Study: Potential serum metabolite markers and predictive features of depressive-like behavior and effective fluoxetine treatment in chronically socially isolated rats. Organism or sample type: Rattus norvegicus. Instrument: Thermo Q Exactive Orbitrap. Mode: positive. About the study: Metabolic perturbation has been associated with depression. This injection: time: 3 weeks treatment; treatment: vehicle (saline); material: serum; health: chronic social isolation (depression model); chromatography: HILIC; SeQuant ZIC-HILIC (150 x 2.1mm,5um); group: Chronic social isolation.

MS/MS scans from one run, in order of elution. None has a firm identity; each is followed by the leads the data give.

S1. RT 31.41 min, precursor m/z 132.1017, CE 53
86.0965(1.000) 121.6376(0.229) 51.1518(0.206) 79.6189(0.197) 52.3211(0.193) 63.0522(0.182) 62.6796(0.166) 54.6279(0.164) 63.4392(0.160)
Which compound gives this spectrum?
Ion formula C6H14NO2+; adduct and structure open. Some main peaks are unassigned, so the spectrum may be mixed.

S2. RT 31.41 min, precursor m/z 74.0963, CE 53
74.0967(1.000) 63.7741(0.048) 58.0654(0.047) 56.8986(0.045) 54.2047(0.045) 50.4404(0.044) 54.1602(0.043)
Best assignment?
Ion formula C4H12N+; adduct and structure open. This scan alone may not settle the call.

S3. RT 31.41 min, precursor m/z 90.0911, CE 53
72.0809(1.000)(C4H10N+ (loss of H2O)) 70.0654(0.299) 90.0913(0.296)(C4H12NO+ (precursor)) 78.8915(0.167) 53.9281(0.145)
Identity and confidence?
C4H12NO+; most likely C4H11NO as [M+H]+. No structure assigned. (p = 0.89) The spectrum may be mixed.
Structure candidates for C4H11NO [M+H]+, most likely first: 0.41 Dimethylethanolamine, CN(C)CCO | 0.12 2-(ethylamino)ethanol, CCNCCO | 0.04 3-hydroxypropyl(methanidyl)azanium, [CH2-][NH2+]CCCO | 0.43 something else

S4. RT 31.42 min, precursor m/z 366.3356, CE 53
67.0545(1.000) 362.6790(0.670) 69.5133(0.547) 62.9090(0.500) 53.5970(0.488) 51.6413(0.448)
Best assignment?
Ion formula probably C23H44NO2+. Some main peaks are unassigned, so the spectrum may be mixed.

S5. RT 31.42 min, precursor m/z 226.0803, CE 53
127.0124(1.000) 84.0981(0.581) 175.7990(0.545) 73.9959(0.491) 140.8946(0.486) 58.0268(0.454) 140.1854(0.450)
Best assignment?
Ion formula probably C12H15ClNO+. What was isolated is the M+2 isotope of that ion.

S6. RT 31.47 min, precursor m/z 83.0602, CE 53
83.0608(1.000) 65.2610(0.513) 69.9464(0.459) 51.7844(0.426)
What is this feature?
Ion formula C4H7N2+; adduct and structure open. This scan alone may not settle the call. Some main peaks are unassigned, so the spectrum may be mixed.

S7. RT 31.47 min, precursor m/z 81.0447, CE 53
54.0344(1.000)(C3H4N+ (loss of HCN)) 81.0449(0.368)(C4H5N2+ (precursor)) 53.9979(0.129) 67.4630(0.052) 67.8665(0.051)
What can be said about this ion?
C4H5N2+; most likely C4H4N2 as [M+H]+. No structure assigned. (p = 0.88).
Structure candidates for C4H4N2 [M+H]+, most likely first: 0.29 Pyrimidine, c1cncnc1 | 0.07 Pyridazine, c1ccnnc1 | 0.07 Pyrazine, c1cnccn1 | 0.57 something else

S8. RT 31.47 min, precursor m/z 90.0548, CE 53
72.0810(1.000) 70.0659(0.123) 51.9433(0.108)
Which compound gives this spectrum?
Ion formula C3H8NO2+; adduct and structure open. Some main peaks are unassigned, so the spectrum may be mixed.

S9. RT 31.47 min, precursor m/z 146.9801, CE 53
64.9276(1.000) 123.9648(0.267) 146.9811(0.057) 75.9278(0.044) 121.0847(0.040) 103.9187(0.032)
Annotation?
Likely inorganic or metal-containing ion. (p = 0.65)

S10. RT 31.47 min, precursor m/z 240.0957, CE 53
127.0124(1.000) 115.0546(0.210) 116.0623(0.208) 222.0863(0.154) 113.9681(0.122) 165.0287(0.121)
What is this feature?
Ion formula C13H17ClNO+; adduct and structure open. What was isolated is the M+2 isotope of that ion.

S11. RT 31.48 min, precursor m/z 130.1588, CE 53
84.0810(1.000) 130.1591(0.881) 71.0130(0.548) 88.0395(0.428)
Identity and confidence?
Ion formula probably C8H20N+. Some main peaks are unassigned, so the spectrum may be mixed. The spectrum may be mixed.

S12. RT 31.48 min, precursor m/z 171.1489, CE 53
72.0446(1.000)(C3H6NO+ (loss of C6H13N)) 79.4550(0.362) 67.6899(0.337)
Annotation?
Ion formula C9H19N2O+; adduct and structure open. This scan alone may not settle the call. (p = 0.96).
Structure candidates for C9H18N2O [M+H]+, most likely first: 0.23 3-Cyclohexyl-1,1-dimethylurea, CN(C)C(=O)NC1CCCCC1 | 0.77 something else

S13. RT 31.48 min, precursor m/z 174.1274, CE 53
174.1286(1.000)(C12H16N+ (precursor)) 91.9489(0.690) 91.0544(0.496)(C7H7+ (loss of C5H9N)) 106.0654(0.457)(C7H8N+ (loss of C5H8))
Identity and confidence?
C12H16N+; most likely C12H15N as [M+H]+. No structure assigned. (p = 0.77).
Structure candidates for C12H15N [M+H]+, most likely first: 0.27 C#CCNC(C)Cc1ccccc1 | 0.03 4-methyl-1,2,3,6-tetrahydro-1-benzazocine, CC1=CCc2ccccc2NCC1 | 0.70 something else

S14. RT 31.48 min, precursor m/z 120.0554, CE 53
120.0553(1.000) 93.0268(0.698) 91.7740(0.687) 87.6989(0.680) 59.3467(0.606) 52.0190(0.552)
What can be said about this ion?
Ion formula C6H6N3+; adduct and structure open. This ion alone may not settle the call. Some main peaks are unassigned, so the spectrum may be mixed.

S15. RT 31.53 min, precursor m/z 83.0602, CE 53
56.0499(1.000)(C3H6N+ (loss of HCN)) 64.2151(0.381) 52.6471(0.299) 55.9970(0.292)
What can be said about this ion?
C4H7N2+; most likely C4H6N2 as [M+H]+. No structure assigned. This scan alone may not settle the call. (p = 0.82).
Structure candidates for C4H6N2 [M+H]+, most likely first: 0.19 Fomepizole, Cc1cn[nH]c1 | 0.05 1-Methylimidazole, Cn1ccnc1 | 0.76 something else

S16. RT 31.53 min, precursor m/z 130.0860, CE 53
84.0809(1.000)(C5H10N+ (loss of CH2O2)) 71.0131(0.601)(C3H3O2+ (loss of C3H9N)) 110.9222(0.531) 56.0635(0.433)
Annotation?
C6H12NO2+; most likely C6H11NO2 as [M+H]+. No structure assigned. (p = 0.77).
Structure candidates for C6H11NO2 [M+H]+, most likely first: 0.17 cycloleucine, NC1(C(=O)O)CCCC1 | 0.83 something else

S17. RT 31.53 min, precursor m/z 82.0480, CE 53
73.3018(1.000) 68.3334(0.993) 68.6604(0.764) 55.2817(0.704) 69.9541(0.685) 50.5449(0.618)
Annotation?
Ion formula C4H5N2+; adduct and structure open. What was isolated is the M+1 isotope of that ion.

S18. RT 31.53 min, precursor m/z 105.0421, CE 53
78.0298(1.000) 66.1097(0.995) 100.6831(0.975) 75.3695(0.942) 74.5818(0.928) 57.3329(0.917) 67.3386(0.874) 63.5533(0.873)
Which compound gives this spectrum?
Ion formula C4H6N2Na+; adduct and structure open. This ion alone may not settle the call. Some main peaks are unassigned, so the spectrum may be mixed.

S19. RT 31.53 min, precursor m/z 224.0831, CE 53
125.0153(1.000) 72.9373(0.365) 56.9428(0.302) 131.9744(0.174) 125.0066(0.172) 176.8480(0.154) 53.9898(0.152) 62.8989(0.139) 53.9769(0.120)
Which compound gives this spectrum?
Ion formula C12H15ClNO+; adduct and structure open. Some main peaks are unassigned, so the spectrum may be mixed.

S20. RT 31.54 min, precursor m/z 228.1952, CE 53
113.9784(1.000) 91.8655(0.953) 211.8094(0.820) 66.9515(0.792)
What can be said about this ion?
Ion formula C13H26NO2+; adduct and structure open. Some main peaks are unassigned, so the spectrum may be mixed.

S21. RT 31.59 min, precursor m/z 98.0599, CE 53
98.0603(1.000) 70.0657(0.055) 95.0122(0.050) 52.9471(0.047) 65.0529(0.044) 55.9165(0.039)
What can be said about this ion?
Ion formula C5H8NO+; adduct and structure open.

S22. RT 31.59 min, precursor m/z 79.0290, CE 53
52.0187(1.000)(C3H2N+ (loss of HCN)) 56.9849(0.150) 72.7852(0.127)
Identity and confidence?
Ion formula C4H3N2+; adduct and structure open. This scan alone may not settle the call. (p = 0.93).
Structure candidates for C4H2N2 [M+H]+, most likely first: 0.11 fumaronitrile, N#CC=CC#N | 0.89 something else

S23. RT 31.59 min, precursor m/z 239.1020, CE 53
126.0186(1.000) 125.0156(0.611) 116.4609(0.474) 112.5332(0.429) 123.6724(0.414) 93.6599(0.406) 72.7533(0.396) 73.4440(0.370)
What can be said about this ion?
Ion formula probably C11H15N2O4+. This scan alone may not settle the call. Some main peaks are unassigned, so the spectrum may be mixed.

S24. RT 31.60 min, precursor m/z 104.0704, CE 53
60.0812(1.000)(C3H10N+ (loss of CO2)) 58.0656(0.683)(C3H8N+ (loss of CH2O2)) 59.0734(0.064) 69.8853(0.049) 56.8985(0.047) 60.0503(0.038)
Annotation?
C4H10NO2+; most likely C4H9NO2 as [M+H]+. No structure assigned. (p = 0.74) The spectrum may be mixed.

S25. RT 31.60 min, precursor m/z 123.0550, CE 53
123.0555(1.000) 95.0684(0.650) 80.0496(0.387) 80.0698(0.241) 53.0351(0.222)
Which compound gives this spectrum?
C6H7N2O+; most likely C6H6N2O as [M+H]+. No structure assigned. The spectrum may be mixed.

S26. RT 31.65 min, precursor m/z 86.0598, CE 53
86.0602(1.000)(C4H8NO+ (precursor)) 71.0731(0.560) 58.0655(0.472)(C3H8N+ (loss of CO)) 56.0500(0.251)(C3H6N+ (loss of CH2O)) 74.9855(0.126)
Best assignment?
C4H8NO+; most likely C4H7NO as [M+H]+. No structure assigned. (p = 0.88).
Structure candidates for C4H7NO [M+H]+, most likely first: 0.13 2-Pyrrolidinone, OC1=NCCC1 | 0.04 1-(aziridin-1-yl)ethanone, CC(=O)N1CC1 | 0.83 something else

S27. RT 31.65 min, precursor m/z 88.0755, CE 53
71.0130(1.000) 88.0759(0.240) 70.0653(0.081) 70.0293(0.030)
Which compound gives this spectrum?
Ion formula C4H10NO+; adduct and structure open. This scan alone may not settle the call. Some main peaks are unassigned, so the spectrum may be mixed. The spectrum may be mixed.

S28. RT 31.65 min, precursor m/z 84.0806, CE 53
56.0500(1.000)(C3H6N+ (loss of C2H4)) 84.0811(0.511)(C5H10N+ (precursor)) 69.9836(0.343)
Annotation?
Ion formula C5H10N+; adduct and structure open. This scan alone may not settle the call. (p = 0.98) The spectrum may be mixed.
Structure candidates for C5H11NO [M+H-H2O]+, most likely first: 0.22 Prolinol, OCC1CCCN1 | 0.78 something else

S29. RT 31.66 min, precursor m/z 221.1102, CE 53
221.1111(1.000)(C12H17N2S+ (precursor)) 90.0371(0.409)(C3H8NS+) 71.9904(0.358)(C2H2NS+) 57.9735(0.243) 79.0180(0.212) 64.0008(0.200)
Best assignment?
Tentatively Xylazine, Cc1cccc(C)c1NC1=NCCCS1 (C12H16N2S, [M+H]+). Class: Benzene and substituted derivatives. (p = 0.63).
Structure candidates for C12H16N2S [M+H]+, most likely first: 0.63 Xylazine, Cc1cccc(C)c1NC1=NCCCS1 | 0.13 Cc1ccc(NC2=NC(C)CS2)cc1C | 0.05 N-(2,5-dimethylphenyl)-5,6-dihydro-4H-1,3-thiazin-2-amine, Cc1ccc(C)c(NC2=NCCCS2)c1 | 0.19 something else

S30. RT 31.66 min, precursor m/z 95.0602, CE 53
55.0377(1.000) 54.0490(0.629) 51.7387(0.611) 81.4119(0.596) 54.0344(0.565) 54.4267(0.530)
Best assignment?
Ion formula probably C5H7N2+. Some main peaks are unassigned, so the spectrum may be mixed.

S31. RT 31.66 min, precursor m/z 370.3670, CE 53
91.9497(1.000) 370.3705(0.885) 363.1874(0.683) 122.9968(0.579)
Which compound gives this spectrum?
Ion formula C23H48NO2+; adduct and structure open. This scan alone may not settle the call. Some main peaks are unassigned, so the spectrum may be mixed.

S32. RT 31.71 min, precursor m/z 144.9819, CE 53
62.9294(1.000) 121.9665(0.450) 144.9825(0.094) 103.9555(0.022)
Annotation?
Likely inorganic or metal-containing ion. (p = 0.80)

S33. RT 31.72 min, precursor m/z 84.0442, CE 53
84.0446(1.000)(C4H6NO+ (precursor)) 56.0499(0.242)(C3H6N+ (loss of CO)) 64.1458(0.094) 75.4851(0.093)
Best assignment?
C4H6NO+; most likely C4H5NO as [M+H]+. No structure assigned. This scan alone may not settle the call. (p = 0.70) The spectrum may be mixed.

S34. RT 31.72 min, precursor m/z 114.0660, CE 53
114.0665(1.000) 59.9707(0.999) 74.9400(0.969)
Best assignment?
Ion formula probably C4H8N3O+. This scan alone may not settle the call. The spectrum may be mixed.
